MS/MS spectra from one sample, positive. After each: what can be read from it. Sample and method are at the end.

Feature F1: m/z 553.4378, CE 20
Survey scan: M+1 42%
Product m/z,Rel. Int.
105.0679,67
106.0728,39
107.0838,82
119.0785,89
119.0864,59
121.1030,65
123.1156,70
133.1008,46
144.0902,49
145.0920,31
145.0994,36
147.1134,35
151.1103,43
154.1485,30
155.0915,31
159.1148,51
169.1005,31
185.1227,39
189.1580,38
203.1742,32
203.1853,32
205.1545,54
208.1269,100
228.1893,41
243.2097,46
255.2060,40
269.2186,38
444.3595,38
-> Best ion formula, uncertain: C40H57O+. A better scan would help confirm this. Much of the strong signal is not assigned to this ion. tR 379 s.

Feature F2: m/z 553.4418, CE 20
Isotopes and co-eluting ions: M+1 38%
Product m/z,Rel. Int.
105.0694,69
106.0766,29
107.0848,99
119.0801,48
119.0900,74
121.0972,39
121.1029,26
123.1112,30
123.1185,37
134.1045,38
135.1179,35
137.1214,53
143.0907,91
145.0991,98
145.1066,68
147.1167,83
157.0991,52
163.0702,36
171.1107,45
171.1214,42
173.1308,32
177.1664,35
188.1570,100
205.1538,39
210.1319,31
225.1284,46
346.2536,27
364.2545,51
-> Best ion formula, uncertain: C40H57O+. A better scan would help confirm this. Much of the strong signal is not assigned to this ion. tR 380 s.

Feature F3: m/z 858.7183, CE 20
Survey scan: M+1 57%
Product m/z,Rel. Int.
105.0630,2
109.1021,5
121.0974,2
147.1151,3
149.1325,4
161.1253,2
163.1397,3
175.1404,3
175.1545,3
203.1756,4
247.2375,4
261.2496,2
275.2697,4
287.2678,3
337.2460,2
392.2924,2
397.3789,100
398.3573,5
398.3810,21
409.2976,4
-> Best ion formula, uncertain: C53H96NO7+. A better scan would help confirm this. Much of the strong signal is not assigned to this ion. tR 380 s.

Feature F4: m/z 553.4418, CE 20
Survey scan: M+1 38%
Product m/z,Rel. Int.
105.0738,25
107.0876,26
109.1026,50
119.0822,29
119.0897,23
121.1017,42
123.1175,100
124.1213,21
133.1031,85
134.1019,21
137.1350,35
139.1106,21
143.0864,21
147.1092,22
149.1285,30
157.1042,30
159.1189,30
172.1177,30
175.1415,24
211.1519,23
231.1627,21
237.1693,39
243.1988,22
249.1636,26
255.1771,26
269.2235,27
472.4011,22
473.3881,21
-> Best ion formula, uncertain: C40H57O+. A better scan would help confirm this. Much of the strong signal is not assigned to this ion. tR 380 s.

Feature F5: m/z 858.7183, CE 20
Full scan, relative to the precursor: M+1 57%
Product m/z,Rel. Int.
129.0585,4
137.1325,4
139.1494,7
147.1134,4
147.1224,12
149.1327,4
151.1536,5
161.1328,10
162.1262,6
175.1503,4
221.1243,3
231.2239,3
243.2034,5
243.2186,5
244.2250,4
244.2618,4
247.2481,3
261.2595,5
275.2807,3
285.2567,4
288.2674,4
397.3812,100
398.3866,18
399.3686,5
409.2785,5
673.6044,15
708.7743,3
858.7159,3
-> [M+NH4]+ of C53H92O7; probably Sitoindoside II, CCCCCCCCC=CCCCCCCCC(=O)OCC1OC(OC2CCC3(C)C(=CCC4C3CCC3(C)C(C(C)CCC(CC)C(C)C)CCC43)C2)C(O)C(O)C1O or a near isomer. Likely class: Steroids and steroid derivatives. tR 381 s.
Peak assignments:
m/z 149.1327 C11H17+
m/z 161.1328 C12H17+
m/z 288.2674 C20H34N+
m/z 397.3812 C29H49+
m/z 673.6044 C43H79NO4+•
m/z 858.7159 C53H96NO7+ (precursor)
Ranked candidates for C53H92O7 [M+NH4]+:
Sitoindoside II, CCCCCCCCC=CCCCCCCCC(=O)OCC1OC(OC2CCC3(C)C(=CCC4C3CCC3(C)C(C(C)CCC(CC)C(C)C)CCC43)C2)C(O)C(O)C1O 45%
CCCCCCCCCCCCCCCCCCC(=O)OCC1OC(OC2CCC3(C)C(=CCC4C3CCC3(C)C(C(C)C=CC(C)C(C)C)CCC43)C2)C(O)C(O)C1O 4%
CCCCCCCCCC=CCCCCCCCC(=O)OCC1OC(OC2CCC3(C)C(=CCC4C3CCC3(C)C(C(C)CCC(C)C(C)C)CCC43)C2)C(O)C(O)C1O 3%
something else 48%

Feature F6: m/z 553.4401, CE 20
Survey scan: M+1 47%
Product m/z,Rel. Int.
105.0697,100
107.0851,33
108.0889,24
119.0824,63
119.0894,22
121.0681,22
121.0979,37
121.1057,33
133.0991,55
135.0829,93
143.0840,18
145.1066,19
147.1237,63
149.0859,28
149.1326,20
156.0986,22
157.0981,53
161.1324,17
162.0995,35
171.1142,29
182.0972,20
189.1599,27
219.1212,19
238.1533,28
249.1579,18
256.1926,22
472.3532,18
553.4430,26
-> Best ion formula, uncertain: C40H57O+. A better scan would help confirm this. Much of the strong signal is not assigned to this ion. tR 381 s.

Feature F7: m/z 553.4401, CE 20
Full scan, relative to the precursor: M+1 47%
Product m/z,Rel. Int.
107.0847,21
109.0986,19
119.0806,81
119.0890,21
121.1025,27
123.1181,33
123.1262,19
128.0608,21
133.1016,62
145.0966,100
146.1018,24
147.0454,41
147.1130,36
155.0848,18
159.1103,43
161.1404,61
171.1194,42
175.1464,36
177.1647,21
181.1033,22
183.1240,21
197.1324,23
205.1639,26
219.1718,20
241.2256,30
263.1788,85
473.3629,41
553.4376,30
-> Best ion formula, uncertain: C40H57O+. A better scan would help confirm this. Much of the strong signal is not assigned to this ion. tR 382 s.

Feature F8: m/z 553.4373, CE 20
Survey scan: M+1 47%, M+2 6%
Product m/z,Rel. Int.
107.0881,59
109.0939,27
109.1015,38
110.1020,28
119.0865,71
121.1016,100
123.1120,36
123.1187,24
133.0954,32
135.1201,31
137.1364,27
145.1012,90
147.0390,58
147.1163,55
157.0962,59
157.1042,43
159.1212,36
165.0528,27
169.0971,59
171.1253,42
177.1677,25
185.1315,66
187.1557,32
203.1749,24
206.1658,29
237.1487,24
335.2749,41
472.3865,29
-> Best ion formula, uncertain: C40H57O+. A better scan would help confirm this. Much of the strong signal is not assigned to this ion. tR 383 s.

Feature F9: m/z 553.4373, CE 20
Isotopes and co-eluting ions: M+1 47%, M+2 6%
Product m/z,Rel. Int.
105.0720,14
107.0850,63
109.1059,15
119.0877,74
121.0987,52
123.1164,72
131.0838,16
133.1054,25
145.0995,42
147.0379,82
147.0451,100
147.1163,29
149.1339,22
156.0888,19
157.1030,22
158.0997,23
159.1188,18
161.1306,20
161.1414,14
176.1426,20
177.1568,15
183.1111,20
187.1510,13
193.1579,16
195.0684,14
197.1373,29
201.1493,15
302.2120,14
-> Best ion formula, uncertain: C40H57O+. A better scan would help confirm this. Much of the strong signal is not assigned to this ion. tR 383 s.

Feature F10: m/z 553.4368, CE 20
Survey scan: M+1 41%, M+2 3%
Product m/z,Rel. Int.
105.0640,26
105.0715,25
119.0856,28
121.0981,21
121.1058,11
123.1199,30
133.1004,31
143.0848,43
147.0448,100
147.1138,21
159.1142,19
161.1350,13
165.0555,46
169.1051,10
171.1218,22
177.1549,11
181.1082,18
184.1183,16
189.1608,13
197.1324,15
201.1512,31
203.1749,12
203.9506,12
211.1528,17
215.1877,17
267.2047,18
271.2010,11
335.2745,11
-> Best ion formula, uncertain: C40H57O+. A better scan would help confirm this. Much of the strong signal is not assigned to this ion. tR 384 s.

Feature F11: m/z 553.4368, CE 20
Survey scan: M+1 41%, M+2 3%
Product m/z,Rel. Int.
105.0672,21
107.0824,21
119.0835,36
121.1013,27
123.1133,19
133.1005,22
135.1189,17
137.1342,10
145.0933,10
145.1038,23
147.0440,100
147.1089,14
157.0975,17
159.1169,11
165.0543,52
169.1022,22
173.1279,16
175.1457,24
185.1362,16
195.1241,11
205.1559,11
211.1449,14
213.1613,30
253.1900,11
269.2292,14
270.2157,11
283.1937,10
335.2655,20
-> Best ion formula, uncertain: C40H57O+. A better scan would help confirm this. Much of the strong signal is not assigned to this ion. tR 384 s.

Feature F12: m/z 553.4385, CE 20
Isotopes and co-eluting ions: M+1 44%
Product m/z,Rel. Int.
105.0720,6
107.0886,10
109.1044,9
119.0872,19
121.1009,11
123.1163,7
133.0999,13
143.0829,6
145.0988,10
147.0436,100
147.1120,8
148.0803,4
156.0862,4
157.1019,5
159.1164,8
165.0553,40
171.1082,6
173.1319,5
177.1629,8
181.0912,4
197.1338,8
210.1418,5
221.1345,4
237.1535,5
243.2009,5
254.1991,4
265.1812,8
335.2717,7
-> Best ion formula, uncertain: C40H57O+. A better scan would help confirm this. Much of the strong signal is not assigned to this ion. tR 385 s.

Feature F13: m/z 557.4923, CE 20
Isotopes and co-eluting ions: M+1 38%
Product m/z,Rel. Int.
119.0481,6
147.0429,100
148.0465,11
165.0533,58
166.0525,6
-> The ion is C37H65O3+. Another ion of the same compound would help confirm this. tR 385 s.

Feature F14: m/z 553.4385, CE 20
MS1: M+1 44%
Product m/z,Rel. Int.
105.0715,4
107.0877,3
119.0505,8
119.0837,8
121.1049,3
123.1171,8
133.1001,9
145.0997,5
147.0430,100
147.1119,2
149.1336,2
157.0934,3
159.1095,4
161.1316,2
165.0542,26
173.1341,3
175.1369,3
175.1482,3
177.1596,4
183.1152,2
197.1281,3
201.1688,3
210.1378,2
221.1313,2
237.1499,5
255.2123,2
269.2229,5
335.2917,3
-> Best ion formula, uncertain: C40H57O+. A better scan would help confirm this. Much of the strong signal is not assigned to this ion. tR 386 s.

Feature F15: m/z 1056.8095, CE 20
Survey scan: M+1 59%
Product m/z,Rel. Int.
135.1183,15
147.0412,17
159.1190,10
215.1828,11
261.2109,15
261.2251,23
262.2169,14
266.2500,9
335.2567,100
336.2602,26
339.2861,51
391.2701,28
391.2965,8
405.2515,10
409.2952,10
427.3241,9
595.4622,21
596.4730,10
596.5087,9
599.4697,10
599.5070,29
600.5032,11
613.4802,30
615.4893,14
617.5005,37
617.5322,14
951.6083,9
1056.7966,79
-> Not annotated. tR 386 s.

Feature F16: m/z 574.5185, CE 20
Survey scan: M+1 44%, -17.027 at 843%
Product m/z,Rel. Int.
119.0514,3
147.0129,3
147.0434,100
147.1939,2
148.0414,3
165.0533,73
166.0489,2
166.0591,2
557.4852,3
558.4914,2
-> C37H68NO3+; most likely C37H64O3 as [M+NH4]+. No structure assigned. Likely class: Cinnamic acids and derivatives. Another ion of the same compound would help confirm this. tR 387 s.
Peak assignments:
m/z 147.0434 C9H7O2+

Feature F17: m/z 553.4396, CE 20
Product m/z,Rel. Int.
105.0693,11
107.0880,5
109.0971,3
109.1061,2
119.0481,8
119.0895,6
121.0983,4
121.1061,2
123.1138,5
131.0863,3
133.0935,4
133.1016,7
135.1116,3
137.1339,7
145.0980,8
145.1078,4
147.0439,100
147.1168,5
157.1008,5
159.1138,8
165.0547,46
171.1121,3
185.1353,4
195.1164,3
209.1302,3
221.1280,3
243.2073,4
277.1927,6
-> Best ion formula, uncertain: C40H57O+. A better scan would help confirm this. Much of the strong signal is not assigned to this ion. tR 387 s.

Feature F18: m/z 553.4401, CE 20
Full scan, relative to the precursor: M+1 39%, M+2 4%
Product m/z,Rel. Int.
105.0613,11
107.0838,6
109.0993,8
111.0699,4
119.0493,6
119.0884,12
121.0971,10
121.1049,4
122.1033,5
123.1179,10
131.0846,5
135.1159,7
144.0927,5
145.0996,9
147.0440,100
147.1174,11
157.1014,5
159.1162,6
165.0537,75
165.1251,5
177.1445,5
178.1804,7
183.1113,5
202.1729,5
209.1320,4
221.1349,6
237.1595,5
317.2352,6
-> Best ion formula, uncertain: C40H57O+. A better scan would help confirm this. Much of the strong signal is not assigned to this ion. tR 388 s.

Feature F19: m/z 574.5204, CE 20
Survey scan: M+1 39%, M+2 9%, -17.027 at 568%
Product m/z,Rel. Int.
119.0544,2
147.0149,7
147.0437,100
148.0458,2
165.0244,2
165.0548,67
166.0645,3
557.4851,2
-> [M+NH4]+ of C37H64O3; a weak lead is octacosyl 3-(4-hydroxyphenyl)prop-2-enoate, CCCCCCCCCCCCCCCCCCCCCCCCCCCCOC(=O)C=Cc1ccc(O)cc1 or something close to it. Likely class: Cinnamic acids and derivatives. tR 388 s.
Peak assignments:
m/z 147.0437 C9H7O2+
m/z 165.0548 C9H9O3+
Ranked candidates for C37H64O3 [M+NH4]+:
octacosyl 3-(4-hydroxyphenyl)prop-2-enoate, CCCCCCCCCCCCCCCCCCCCCCCCCCCCOC(=O)C=Cc1ccc(O)cc1 61%
something else 39%

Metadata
Listed for the study as a whole: Oryza sativa, blank sample, Lactuca sativa var. capitata, Allium cepa
Instrument: Waters Xevo G2 Q-Tof
Sample: tissue: leaf, stem; organism: Lindera praecox
Project: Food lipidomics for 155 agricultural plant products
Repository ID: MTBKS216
